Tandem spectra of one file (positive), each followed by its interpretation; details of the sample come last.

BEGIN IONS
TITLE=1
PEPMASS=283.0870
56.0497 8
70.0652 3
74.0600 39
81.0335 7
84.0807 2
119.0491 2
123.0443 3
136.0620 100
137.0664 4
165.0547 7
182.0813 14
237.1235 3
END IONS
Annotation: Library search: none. No formula scored well. Low-mass fragments fit 81.0335 C5H5O+, 74.0600 C3H8NO+, 56.0497 C3H6N+. tR 1.1 min.

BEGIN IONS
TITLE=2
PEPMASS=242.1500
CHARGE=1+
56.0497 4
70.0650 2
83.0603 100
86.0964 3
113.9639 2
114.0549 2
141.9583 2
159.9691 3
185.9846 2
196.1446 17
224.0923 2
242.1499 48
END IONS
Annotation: Peaks explained: 196.1446 C10H18N3O+, 83.0603 C4H7N2+. Ion C11H20N3O3+, likely [M+H]+ of C11H19N3O3; structure open. Class: Carboxylic acids and derivatives. Confidence 0.82. tR 1.4 min.
Structure candidates for C11H19N3O3 [M+H]+, most likely first: 0.10 CC(C)CC(NC(=O)C1CCC(N)=N1)C(=O)O (in silico); 0.09 CCC(C)C(NC(=O)C1CCC(N)=N1)C(=O)O (in silico); 0.81 none of these

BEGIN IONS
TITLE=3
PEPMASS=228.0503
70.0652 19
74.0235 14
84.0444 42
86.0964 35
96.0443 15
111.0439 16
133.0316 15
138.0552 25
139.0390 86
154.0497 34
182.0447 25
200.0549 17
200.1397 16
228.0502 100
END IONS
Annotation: Main product ions: 200.0549 C8H10NO5+, 182.0447 C8H8NO4+, 154.0497 C7H8NO3+, 139.0390 C7H7O3+, 138.0552 C7H8NO2+, 84.0444 C4H6NO+. Tentative composition C9H10NO6+. Confidence 0.76. tR 1.7 min.

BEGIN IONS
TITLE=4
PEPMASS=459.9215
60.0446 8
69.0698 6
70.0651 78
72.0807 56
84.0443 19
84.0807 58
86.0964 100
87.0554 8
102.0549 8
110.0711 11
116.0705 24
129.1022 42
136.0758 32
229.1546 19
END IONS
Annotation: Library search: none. No formula scored well. Low-mass fragments fit 86.0964 C5H12N+, 84.0807 C5H10N+, 70.0651 C4H8N+. tR 3.3 min.

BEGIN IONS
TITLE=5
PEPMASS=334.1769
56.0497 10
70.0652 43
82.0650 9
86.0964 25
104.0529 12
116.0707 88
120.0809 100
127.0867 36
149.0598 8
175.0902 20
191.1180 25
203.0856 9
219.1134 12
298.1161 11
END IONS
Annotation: Peaks explained: 120.0809 C8H10N+, 116.0707 C5H10NO2+, 70.0652 C4H8N+. Tentatively Ala-Phe-Pro, CC(N)C(=O)NC(Cc1ccccc1)C(=O)N1CCCC1C(=O)O or a related isomer (C17H23N3O4, [M+H]+). Confidence 0.62. tR 3.8 min.
Structure candidates for C17H23N3O4 [M+H]+, most likely first: 0.62 Ala-Phe-Pro, CC(N)C(=O)NC(Cc1ccccc1)C(=O)N1CCCC1C(=O)O; 0.11 Phe-Ala-Pro, CC(NC(=O)C(N)Cc1ccccc1)C(=O)N1CCCC1C(=O)O; 0.27 none of these

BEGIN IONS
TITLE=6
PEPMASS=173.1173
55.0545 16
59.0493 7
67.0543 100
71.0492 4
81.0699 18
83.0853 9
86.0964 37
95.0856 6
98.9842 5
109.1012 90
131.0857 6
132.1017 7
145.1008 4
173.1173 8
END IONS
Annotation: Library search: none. No formula scored well. Precursor loses CH2O2 + H2O to 109.1012. Low-mass fragments fit 109.1012 C8H13+, 81.0699 C6H9+, 67.0543 C5H7+. tR 6.8 min.

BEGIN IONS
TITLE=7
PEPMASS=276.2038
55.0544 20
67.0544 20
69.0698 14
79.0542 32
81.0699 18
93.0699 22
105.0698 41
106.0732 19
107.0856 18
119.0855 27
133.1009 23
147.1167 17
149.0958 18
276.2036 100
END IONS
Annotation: The ion is C18H27O2+. What was isolated is the M+1 isotope of that ion. Confidence 0.98. tR 8.0 min.

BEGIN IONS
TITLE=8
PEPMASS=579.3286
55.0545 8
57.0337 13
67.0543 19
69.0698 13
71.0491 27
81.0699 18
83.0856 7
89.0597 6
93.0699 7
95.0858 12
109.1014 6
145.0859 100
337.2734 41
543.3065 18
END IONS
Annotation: Fragments: 337.2734 C21H37O3+, 145.0859 C7H13O3+. Tentative composition C28H52O10P+. tR 8.1 min.

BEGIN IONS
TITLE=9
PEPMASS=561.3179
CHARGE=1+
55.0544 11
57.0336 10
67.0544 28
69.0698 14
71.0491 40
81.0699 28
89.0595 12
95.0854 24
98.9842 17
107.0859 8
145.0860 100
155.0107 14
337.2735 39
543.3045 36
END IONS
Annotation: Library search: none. Tentative formulas, best first: C30H45N2O8+ 0.75; C33H46NaO6+ 0.20. Top candidate: [M+H]+ of C30H44N2O8. Under C30H45N2O8+: main product ions: 337.2735 C21H37O3+, 145.0860 C7H13O3+, 71.0491 C4H7O+. tR 8.1 min.

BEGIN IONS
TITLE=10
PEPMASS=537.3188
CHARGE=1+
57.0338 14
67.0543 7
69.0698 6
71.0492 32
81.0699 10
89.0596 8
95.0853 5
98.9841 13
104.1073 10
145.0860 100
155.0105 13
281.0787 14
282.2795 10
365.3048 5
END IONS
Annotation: Assigned ions: 145.0860 C7H13O3+, 71.0492 C4H7O+, 57.0338 C3H5O+. Tentative composition C26H50O9P+. tR 8.4 min.

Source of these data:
Organism or sample type: Mus musculus
Mass spectrometer: Q Exactive
Run details: genotype: heterozygous Baat knockout; extract: 70% methanol; material: feces
Title: BAAT knockout mouse metabolome
